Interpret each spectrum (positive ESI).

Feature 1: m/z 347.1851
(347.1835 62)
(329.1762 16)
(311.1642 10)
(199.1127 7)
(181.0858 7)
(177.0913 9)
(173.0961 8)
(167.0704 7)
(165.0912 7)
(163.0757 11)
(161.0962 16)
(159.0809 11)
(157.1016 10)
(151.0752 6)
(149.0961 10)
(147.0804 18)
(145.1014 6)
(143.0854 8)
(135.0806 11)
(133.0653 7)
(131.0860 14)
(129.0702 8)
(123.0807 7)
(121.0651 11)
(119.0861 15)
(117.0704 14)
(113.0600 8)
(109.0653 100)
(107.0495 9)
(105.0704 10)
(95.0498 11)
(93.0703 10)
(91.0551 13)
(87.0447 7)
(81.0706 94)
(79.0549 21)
Neutral losses: H2O to 329.1762. By mass alone: 157.1016 C12H13+, 149.0961 C10H13O+, 147.0804 C10H11O+, 145.1014 C11H13+, 143.0854 C11H11+, 135.0806 C9H11O+, 131.0860 C10H11+, 129.0702 C10H9+, 123.0807 C8H11O+, 121.0651 C8H9O+, 119.0861 C9H11+, 117.0704 C9H9+, 113.0600 C6H9O2+, 109.0653 C7H9O+, 107.0495 C7H7O+, 105.0704 C8H9+, 95.0498 C6H7O+, 93.0703 C7H9+, 87.0447 C4H7O2+, 79.0549 C6H7+. Retention 379 s.

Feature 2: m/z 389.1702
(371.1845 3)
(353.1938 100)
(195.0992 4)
Neutral losses: HCl to 353.1938. Ranked ion formulas (unconfirmed): C23H30ClOS+, score 0.09. Retention 380 s.

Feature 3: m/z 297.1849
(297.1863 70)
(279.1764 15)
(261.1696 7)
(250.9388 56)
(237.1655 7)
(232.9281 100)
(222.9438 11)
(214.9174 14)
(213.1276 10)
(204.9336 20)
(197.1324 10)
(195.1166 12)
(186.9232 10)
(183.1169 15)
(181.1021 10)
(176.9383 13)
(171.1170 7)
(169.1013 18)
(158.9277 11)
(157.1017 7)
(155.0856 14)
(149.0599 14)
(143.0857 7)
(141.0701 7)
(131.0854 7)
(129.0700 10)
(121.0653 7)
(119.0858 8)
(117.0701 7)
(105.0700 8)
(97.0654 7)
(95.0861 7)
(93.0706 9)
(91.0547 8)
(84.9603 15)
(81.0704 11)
Tentative composition C20H25O2+. Much of the strong signal is not assigned to this ion. Retention 381 s.

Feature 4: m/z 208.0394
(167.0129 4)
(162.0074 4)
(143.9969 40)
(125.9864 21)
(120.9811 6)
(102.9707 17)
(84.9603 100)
Likely calcium adduct ion: CaC7H10N3O2+. (p = 0.80). Retention 387 s.

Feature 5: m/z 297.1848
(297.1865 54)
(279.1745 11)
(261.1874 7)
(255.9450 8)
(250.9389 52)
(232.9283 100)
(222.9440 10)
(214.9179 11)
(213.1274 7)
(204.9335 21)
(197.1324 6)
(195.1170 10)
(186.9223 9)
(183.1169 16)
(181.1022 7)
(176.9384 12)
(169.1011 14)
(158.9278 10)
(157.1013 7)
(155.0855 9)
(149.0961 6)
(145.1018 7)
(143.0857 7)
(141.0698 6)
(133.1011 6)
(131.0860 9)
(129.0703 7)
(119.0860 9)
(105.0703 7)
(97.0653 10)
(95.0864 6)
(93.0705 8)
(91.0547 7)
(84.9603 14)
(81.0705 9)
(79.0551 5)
Tentative composition C20H25O2+. Much of the strong signal is not assigned to this ion. Retention 388 s.

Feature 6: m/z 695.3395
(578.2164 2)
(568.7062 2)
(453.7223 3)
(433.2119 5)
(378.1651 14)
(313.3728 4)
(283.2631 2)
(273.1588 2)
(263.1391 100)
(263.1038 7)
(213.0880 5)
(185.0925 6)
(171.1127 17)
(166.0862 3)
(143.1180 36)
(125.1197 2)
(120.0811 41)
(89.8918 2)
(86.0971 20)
By mass alone: 171.1127 C8H15N2O2+, 143.1180 C7H15N2O+, 120.0811 C8H10N+, 86.0971 C5H12N+. Commonly read as 120.0811 (phenylalanine immonium), 86.0971 (leucine or isoleucine immonium), though other structures fit. Retention 390 s.

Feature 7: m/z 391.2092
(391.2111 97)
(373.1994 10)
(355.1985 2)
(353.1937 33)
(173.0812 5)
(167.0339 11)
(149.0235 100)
Tentative composition C20H32NaO6+. (p = 0.67). Retention 390 s.
Assigned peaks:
149.0235 C8H5O3+
167.0339 C8H7O4+
173.0812 C8H13O4+
353.1937 C17H30NaO6+ (loss of C3H2)
373.1994 C20H30NaO5+ (loss of H2O)
391.2111 C20H32NaO6+ (precursor)

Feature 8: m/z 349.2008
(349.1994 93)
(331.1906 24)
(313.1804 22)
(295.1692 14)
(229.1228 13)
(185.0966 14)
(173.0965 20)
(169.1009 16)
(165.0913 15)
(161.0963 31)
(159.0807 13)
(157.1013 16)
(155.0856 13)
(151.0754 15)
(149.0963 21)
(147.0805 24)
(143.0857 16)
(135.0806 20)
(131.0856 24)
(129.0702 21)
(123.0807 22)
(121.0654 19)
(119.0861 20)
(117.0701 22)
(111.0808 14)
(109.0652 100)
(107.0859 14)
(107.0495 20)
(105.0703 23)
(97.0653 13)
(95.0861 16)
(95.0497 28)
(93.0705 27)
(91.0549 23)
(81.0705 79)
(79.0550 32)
Neutral losses: H2O to 331.1906, 2 H2O to 313.1804, 3 H2O to 295.1692. By mass alone: 165.0913 C10H13O2+, 157.1013 C12H13+, 155.0856 C12H11+, 149.0963 C10H13O+, 143.0857 C11H11+, 135.0806 C9H11O+, 131.0856 C10H11+, 129.0702 C10H9+, 123.0807 C8H11O+, 121.0654 C8H9O+, 119.0861 C9H11+, 117.0701 C9H9+, 111.0808 C7H11O+, 109.0652 C7H9O+, 107.0859 C8H11+, 107.0495 C7H7O+, 105.0703 C8H9+, 97.0653 C6H9O+, 95.0861 C7H11+, 95.0497 C6H7O+, 93.0705 C7H9+, 91.0549 C7H7+. Commonly read as 91.0549 (benzyl or tropylium), though other structures fit. Retention 390 s.

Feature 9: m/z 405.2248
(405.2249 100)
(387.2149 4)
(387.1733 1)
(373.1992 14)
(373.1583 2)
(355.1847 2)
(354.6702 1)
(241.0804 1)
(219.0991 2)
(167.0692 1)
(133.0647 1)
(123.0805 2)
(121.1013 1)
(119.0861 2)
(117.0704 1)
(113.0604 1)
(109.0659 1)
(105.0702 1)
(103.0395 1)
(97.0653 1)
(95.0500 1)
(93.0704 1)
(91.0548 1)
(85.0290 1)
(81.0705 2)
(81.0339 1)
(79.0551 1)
A weak lead: FA 20:4;O4 methyl ester, C21H34O6, [M+Na]+. (p = 0.50). Retention 392 s.
Assigned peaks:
79.0551 C6H7+
81.0339 C5H5O+
81.0705 C6H9+
85.0290 C4H5O2+
91.0548 C7H7+
93.0704 C7H9+
95.0500 C6H7O+
97.0653 C6H9O+
103.0395 C4H7O3+
105.0702 C8H9+
109.0659 C7H9O+
113.0604 C6H9O2+
117.0704 C9H9+
119.0861 C9H11+
121.1013 C9H13+
123.0805 C8H11O+
133.0647 C9H9O+
219.0991 C11H16NaO3+ (loss of C10H18O3)
373.1992 C20H30NaO5+ (loss of CH4O)
387.2149 C21H32NaO5+ (loss of H2O)
405.2249 C21H34NaO6+ (precursor)

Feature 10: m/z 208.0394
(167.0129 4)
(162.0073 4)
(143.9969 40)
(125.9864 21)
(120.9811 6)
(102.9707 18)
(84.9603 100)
Likely calcium adduct ion: CaC7H10N3O2+. (p = 0.80). Retention 393 s.

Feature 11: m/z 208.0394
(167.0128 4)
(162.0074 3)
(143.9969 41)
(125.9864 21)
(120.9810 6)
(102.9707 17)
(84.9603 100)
Likely calcium adduct ion: CaC7H10N3O2+. (p = 0.80). Retention 400 s.

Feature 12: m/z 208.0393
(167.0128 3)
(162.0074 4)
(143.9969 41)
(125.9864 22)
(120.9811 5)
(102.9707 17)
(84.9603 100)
Likely calcium adduct ion: CaC7H10N3O2+. (p = 0.80). Retention 405 s.

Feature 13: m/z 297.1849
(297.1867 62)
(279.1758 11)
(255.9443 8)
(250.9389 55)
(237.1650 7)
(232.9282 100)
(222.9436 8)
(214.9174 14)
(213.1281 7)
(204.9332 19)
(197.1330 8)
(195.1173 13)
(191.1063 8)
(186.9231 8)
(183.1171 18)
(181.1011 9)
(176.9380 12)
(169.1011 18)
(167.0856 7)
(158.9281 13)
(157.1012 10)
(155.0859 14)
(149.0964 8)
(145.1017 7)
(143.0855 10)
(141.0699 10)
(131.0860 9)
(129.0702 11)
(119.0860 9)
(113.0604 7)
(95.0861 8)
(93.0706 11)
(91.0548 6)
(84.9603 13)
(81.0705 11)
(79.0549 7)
Tentative composition C20H25O2+. Much of the strong signal is not assigned to this ion. Retention 406 s.

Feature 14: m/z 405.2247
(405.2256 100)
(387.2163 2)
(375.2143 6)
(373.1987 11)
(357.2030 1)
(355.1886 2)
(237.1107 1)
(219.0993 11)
C21H34NaO6+; most likely C21H34O6 as [M+Na]+. No structure assigned. (p = 0.87). Retention 410 s.
Assigned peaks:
219.0993 C11H16NaO3+ (loss of C10H18O3)
237.1107 C11H18NaO4+ (loss of C10H16O2)
373.1987 C20H30NaO5+ (loss of CH4O)
375.2143 C20H32NaO5+ (loss of CH2O)
405.2256 C21H34NaO6+ (precursor)

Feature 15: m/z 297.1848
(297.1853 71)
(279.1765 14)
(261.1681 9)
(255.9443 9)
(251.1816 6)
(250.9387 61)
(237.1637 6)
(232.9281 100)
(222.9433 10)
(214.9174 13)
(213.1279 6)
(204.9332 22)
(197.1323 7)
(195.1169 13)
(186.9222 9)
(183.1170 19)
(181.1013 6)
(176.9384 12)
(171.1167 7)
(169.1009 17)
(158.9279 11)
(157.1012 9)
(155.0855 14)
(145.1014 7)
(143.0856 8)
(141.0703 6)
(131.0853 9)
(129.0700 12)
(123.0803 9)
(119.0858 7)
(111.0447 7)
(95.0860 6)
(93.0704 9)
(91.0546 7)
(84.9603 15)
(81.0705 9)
Tentative composition C20H25O2+. Much of the strong signal is not assigned to this ion. Retention 414 s.

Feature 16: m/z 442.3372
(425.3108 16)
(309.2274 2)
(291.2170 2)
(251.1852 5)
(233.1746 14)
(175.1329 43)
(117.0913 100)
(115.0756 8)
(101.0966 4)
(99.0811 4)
[M+NH4]+ of C21H44O8, probably PPG (7), CC(O)COC(C)COC(C)COC(C)COC(C)COC(C)COC(C)CO. Likely class: Organooxygen compounds. (p = 0.76). Retention 420 s.
Assigned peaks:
99.0811 C6H11O+
115.0756 C6H11O2+
117.0913 C6H13O2+
175.1329 C9H19O3+
233.1746 C12H25O4+
251.1852 C12H27O5+ (loss of C9H21NO3)
425.3108 C21H45O8+ (loss of NH3)
Possible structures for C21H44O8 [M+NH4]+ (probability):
PPG (7), CC(O)COC(C)COC(C)COC(C)COC(C)COC(C)COC(C)CO (0.76)
CC(O)COCC(C)OCC(C)OCC(C)OCC(C)OCC(C)OCC(C)O (0.04)
not listed (0.20)

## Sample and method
Sample origin: Pseudo-nitzschia australis
Acquired on: Q Exactive
Sample: extract: 20% methanol; method: Q Exactive, positive mode, top5 DDA; material: cell extract
Title: Pseudonitzschia Cell Extracts 191228
MassIVE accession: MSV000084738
